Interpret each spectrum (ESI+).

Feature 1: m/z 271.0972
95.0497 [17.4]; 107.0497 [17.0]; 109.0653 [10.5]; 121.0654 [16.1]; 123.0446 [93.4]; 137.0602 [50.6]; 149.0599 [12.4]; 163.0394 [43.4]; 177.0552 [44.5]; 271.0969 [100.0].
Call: [M+H]+ of C16H14O4; a weak lead is sativanone, COc1ccc(C2COc3cc(O)ccc3C2=O)cc1 or something close to it. Class: Isoflavonoids. Confidence 0.50. Elutes at 522 s.
Possible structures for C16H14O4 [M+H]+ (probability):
36% sativanone, COc1ccc(C2COc3cc(O)ccc3C2=O)cc1
4% Cc1c(O)ccc2c1OC(=O)C(c1ccc(O)cc1)C2
60% none of these
Annotated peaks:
271.0969 C16H15O4+ (precursor)
177.0552 C10H9O3+ (loss of C6H6O)
163.0394 C9H7O3+
149.0599 C9H9O2+
137.0602 C8H9O2+
123.0446 C7H7O2+
121.0654 C8H9O+
109.0653 C7H9O+
107.0497 C7H7O+
95.0497 C6H7O+

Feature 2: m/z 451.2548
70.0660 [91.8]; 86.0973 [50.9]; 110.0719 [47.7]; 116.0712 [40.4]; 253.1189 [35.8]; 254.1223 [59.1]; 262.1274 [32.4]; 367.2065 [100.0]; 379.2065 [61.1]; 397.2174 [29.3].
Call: Small ions: 116.0712 C5H10NO2+, 110.0719 C5H8N3+, 86.0973 C5H12N+. Elutes at 121 s.

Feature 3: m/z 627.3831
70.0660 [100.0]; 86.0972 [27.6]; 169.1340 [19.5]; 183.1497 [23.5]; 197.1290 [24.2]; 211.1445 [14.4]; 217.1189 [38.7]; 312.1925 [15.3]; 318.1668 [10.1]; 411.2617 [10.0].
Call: Small ions: 169.1340 C9H17N2O+, 86.0972 C5H12N+, 70.0660 C4H8N+. Elutes at 196 s.

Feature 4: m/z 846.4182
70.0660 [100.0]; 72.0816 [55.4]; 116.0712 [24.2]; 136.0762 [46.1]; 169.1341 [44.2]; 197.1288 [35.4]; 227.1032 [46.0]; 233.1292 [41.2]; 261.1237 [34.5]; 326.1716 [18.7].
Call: Small ions: 169.1341 C9H17N2O+, 136.0762 C8H10NO+, 116.0712 C5H10NO2+, 72.0816 C4H10N+, 70.0660 C4H8N+. Elutes at 228 s.

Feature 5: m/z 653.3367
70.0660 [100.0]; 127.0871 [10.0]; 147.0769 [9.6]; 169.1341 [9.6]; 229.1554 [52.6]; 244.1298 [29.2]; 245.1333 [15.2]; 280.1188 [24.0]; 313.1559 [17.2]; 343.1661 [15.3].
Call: Small ions: 169.1341 C9H17N2O+, 147.0769 C5H11N2O3+, 127.0871 C6H11N2O+. Elutes at 261 s.

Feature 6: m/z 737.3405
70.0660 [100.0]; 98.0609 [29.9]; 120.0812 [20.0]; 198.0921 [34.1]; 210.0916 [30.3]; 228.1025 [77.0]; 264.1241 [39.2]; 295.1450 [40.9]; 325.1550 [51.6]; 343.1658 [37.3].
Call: Small ions: 120.0812 C8H10N+, 98.0609 C5H8NO+, 70.0660 C4H8N+. Elutes at 228 s.

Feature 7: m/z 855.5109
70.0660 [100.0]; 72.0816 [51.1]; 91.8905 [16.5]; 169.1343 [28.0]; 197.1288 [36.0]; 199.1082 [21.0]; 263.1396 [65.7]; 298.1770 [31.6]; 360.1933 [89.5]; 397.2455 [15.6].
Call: Small ions: 169.1343 C9H17N2O+, 72.0816 C4H10N+. Elutes at 363 s.

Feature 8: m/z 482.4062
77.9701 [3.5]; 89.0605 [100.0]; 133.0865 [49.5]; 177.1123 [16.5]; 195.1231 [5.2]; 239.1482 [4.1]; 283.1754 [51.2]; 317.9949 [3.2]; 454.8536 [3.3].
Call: Ion C25H56NO7+, likely [M+NH4]+ of C25H52O7; structure open. Confidence 0.88. Elutes at 702 s.
Possible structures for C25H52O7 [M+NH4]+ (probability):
27% CCCCCCCCCCCCCOCCOCCOCCOCCOCCOCCO
8% CCCCCCCCCCCC(C)OCCOCCOCCOCCOCCOCCO (in silico)
65% none of these
Annotated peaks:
283.1754 C12H27O7+
195.1231 C8H19O5+

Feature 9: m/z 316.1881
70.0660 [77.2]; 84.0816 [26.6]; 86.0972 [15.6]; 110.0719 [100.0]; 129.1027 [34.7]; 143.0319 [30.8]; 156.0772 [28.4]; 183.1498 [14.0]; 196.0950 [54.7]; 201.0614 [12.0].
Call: Small ions: 156.0772 C6H10N3O2+, 129.1027 C6H13N2O+, 110.0719 C5H8N3+, 86.0972 C5H12N+, 84.0816 C5H10N+, 70.0660 C4H8N+. Elutes at 44 s.

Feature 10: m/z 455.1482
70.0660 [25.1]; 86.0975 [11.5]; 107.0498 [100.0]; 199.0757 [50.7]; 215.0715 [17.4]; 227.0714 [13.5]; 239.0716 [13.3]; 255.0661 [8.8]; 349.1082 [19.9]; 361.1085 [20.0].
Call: Small ions: 107.0498 C7H7O+, 70.0660 C4H8N+. Elutes at 408 s.

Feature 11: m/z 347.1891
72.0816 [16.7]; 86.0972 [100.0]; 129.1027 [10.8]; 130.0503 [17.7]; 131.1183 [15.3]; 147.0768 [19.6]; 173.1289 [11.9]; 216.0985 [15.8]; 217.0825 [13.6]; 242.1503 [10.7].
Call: Small ions: 173.1289 C8H17N2O2+, 147.0768 C5H11N2O3+, 131.1183 C6H15N2O+, 130.0503 C5H8NO3+, 129.1027 C6H13N2O+, 86.0972 C5H12N+, 72.0816 C4H10N+. Elutes at 53 s.

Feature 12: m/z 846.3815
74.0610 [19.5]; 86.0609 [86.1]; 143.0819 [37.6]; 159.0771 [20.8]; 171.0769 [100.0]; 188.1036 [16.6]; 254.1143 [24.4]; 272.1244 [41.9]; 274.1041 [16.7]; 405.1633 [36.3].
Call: Tentative composition C34H56N9O16+. Confidence 0.79. Elutes at 124 s.
Annotated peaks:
274.1041 C10H16N3O6+
272.1244 C11H18N3O5+
254.1143 C11H16N3O4+
188.1036 C7H14N3O3+
171.0769 C7H11N2O3+
159.0771 C6H11N2O3+
143.0819 C6H11N2O2+
86.0609 C4H8NO+
74.0610 C3H8NO+

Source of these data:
Species: Akkermansia muciniphila
Mass spectrometer: Q Exactive
Preparation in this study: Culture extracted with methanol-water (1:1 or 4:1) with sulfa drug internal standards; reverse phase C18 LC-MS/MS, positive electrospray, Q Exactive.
Treatment: chemical mixture added
Time: 24 h
Strain: ATCC BAA-835
Method: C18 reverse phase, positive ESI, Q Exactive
Extract: methanol-water 1:1
Data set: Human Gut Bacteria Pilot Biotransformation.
